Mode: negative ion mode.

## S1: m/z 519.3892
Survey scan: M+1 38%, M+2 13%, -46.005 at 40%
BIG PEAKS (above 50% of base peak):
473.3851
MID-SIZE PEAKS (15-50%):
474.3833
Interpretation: Ion formula probably C28H55O8-. Elutes at 586 s.
Fragment ions: 473.3851 C27H53O6- (CH2O2 lost)

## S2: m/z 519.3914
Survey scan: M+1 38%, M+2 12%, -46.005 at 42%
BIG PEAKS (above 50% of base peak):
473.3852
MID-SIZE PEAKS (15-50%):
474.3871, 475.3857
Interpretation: Ion formula C28H55O8-; adduct and structure open. A better scan would help confirm this. Elutes at 592 s.
Fragment ions: 473.3852 C27H53O6- (CH2O2 lost)

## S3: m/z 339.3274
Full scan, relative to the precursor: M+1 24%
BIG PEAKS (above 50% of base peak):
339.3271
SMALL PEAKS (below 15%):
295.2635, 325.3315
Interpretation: C22H43O2-; most likely C22H44O2 as [M-H]-. No structure assigned. A better scan would help confirm this. Elutes at 593 s.
Chance of each structure for C22H44O2 [M-H]-: behenic-acid, CCCCCCCCCCCCCCCCCCCCCC(=O)O, p=39% | not listed, p=61%
Fragment ions: 295.2635 C19H35O2- (C3H8 lost) | 339.3271 precursor

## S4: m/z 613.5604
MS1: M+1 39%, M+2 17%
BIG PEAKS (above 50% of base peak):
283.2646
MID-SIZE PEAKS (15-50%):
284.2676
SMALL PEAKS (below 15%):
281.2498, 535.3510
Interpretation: Candidate ion formulas, none certain: C38H77O3S-, score 0.11. Elutes at 595 s.

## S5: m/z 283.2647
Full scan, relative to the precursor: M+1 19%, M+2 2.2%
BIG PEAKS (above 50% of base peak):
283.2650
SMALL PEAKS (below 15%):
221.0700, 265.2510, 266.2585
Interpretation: Ion formula C18H35O2-; adduct and structure open. A better scan would help confirm this. Elutes at 597 s.

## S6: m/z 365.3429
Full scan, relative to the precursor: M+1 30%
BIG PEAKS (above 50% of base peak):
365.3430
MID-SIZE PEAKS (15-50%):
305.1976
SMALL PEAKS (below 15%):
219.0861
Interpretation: Ion formula C24H45O2-; adduct and structure open. A better scan would help confirm this. Elutes at 597 s.

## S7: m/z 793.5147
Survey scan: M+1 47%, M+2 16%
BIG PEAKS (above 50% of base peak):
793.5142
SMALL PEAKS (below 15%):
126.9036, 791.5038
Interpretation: Ion formula probably C41H77O12S-. A better scan would help confirm this. Elutes at 598 s.

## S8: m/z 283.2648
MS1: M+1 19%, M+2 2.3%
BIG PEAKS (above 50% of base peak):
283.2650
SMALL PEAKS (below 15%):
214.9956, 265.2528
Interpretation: Ion formula C18H35O2-; adduct and structure open. Likely class: Fatty Acyls. A better scan would help confirm this. Elutes at 599 s.
Fragment ions: 265.2528 C18H33O- (H2O lost) | 283.2650 precursor

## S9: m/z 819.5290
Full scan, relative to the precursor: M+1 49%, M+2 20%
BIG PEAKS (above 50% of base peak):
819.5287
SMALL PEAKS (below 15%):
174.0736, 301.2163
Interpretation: C43H79O12S-; most likely C43H80O12S as [M-H]-. No structure assigned. A better scan would help confirm this. Elutes at 600 s.
Chance of each structure for C43H80O12S [M-H]-: CCCCCCC=CCC=CCCCCCCCCOCC(COC1OC(CO)C(O)C(OS(=O)(=O)O)C1O)OC(=O)CCCCCCCCCCCCCC, p=20% | CCCC=CCC=CCCCCCCCCOCC(COC1OC(CO)C(O)C(OS(=O)(=O)O)C1O)OC(=O)CCCCCCCCCCCCCCCCC, p=6% | CCCCCC=CCC=CCCCCCCCCCCCCOCC(COC1OC(CO)C(O)C(OS(=O)(=O)O)C1O)OC(=O)CCCCCCCCCCC, p=3% | CCCCCC=CCC=CCCCCCCCCCCOCC(COC1OC(CO)C(O)C(OS(=O)(=O)O)C1O)OC(=O)CCCCCCCCCCCCC, p=3% | not listed, p=68%
Fragment ions: 301.2163 C20H29O2- | 819.5287 precursor

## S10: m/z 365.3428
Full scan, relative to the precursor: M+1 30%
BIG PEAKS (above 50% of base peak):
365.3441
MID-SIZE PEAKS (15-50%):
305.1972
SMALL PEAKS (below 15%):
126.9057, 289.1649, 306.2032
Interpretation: Ion formula C24H45O2-; adduct and structure open. A better scan would help confirm this. Elutes at 601 s.

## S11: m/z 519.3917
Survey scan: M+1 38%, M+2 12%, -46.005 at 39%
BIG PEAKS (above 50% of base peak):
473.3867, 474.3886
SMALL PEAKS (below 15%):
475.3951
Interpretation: Ion formula C28H55O8-; adduct and structure open. A better scan would help confirm this. Elutes at 601 s.
Fragment ions: 473.3867 C27H53O6- (CH2O2 lost)

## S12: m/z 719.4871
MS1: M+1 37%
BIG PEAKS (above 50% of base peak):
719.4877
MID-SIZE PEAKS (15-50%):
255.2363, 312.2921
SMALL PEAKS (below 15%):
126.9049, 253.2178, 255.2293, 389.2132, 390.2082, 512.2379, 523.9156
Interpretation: Ion formula C38H72O10P-; adduct and structure open. A better scan would help confirm this. Elutes at 602 s.

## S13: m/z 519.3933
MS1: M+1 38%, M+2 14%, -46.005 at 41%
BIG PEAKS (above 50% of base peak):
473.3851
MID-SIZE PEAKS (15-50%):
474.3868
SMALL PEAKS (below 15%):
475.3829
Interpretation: Ion formula probably C28H55O8-. Elutes at 605 s.
Fragment ions: 473.3851 C27H53O6- (CH2O2 lost)

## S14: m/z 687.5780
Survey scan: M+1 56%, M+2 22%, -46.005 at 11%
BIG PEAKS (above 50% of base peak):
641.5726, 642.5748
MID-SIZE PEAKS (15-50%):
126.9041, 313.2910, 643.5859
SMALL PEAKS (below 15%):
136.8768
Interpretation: Ion formula probably C40H79O8-. A better scan would help confirm this. Elutes at 607 s.
Fragment ions: 313.2910 C23H37- | 641.5726 C39H77O6- (CH2O2 lost) | 643.5859 C39H79O6- (CO2 lost)

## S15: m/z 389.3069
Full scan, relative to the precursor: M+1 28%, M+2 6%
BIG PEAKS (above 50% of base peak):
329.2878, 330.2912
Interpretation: Ion formula probably C25H41O3-. A better scan would help confirm this. Elutes at 608 s.

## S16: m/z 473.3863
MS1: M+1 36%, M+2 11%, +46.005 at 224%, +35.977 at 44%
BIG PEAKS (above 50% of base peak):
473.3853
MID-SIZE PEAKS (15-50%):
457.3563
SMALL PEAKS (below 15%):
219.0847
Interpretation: Ion formula probably C27H53O6-. This ion alone may not settle the call. Elutes at 611 s.

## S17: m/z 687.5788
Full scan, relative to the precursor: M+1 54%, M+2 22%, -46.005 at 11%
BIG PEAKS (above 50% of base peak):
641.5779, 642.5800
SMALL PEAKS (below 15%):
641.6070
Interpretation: Ion formula probably C40H79O8-. A better scan would help confirm this. Elutes at 613 s.

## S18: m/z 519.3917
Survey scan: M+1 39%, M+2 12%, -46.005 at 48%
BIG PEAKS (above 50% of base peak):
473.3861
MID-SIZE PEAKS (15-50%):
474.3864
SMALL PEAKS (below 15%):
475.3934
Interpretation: Ion formula probably C28H55O8-. Elutes at 615 s.
Fragment ions: 473.3861 C27H53O6- (CH2O2 lost)

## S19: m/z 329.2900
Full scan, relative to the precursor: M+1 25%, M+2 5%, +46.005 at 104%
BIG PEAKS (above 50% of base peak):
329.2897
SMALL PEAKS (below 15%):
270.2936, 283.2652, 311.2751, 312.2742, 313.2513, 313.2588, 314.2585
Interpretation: Ion formula probably C20H41OS-. A better scan would help confirm this. Elutes at 617 s.

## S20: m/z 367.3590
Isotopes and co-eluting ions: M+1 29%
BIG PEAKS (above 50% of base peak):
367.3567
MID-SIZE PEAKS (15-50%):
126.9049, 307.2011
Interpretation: Ion formula probably C24H47O2-. A better scan would help confirm this. Elutes at 618 s.

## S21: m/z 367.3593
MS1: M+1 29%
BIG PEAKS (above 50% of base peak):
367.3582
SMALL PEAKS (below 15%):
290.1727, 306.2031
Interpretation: Ion formula probably C24H47O2-. A better scan would help confirm this. Elutes at 620 s.

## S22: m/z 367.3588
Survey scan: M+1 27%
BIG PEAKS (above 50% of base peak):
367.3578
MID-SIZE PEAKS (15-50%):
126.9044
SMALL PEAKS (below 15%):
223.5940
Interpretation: Ion formula probably C24H47O2-. A better scan would help confirm this. Elutes at 622 s.

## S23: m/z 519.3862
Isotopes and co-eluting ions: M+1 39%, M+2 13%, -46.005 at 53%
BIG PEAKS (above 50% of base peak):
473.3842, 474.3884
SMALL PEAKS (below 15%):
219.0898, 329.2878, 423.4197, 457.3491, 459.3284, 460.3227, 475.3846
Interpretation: Candidate ion formulas, none certain: C32H55O3S-, score 0.16. Elutes at 624 s.

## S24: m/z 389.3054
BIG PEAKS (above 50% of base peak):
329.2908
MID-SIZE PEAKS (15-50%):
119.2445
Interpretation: Ion formula C25H41O3-; adduct and structure open. A better scan would help confirm this. Some main peaks are unassigned, so the spectrum may be mixed. Elutes at 627 s.

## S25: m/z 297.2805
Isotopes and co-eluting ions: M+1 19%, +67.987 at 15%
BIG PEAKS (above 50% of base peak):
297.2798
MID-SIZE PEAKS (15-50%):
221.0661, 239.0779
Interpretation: C19H37O2-; most likely C19H38O2 as [M-H]-. No structure assigned. Elutes at 630 s.

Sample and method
Species: Asparagopsis taxiformis
Mass spectrometer: Bruker timsTOF
Material: gametophyte thalli
Time: Fall
Sampling year: 2022
Sample: temp: 26; fractiontype: I'; month: 10
Project: Seasonal Signatures in Asparagopsis taxiformis (Rhodophyta) Holobiont: Linking Epiphytic Microbial Communities, Metabolite Profiles, and Bioactivity
Repository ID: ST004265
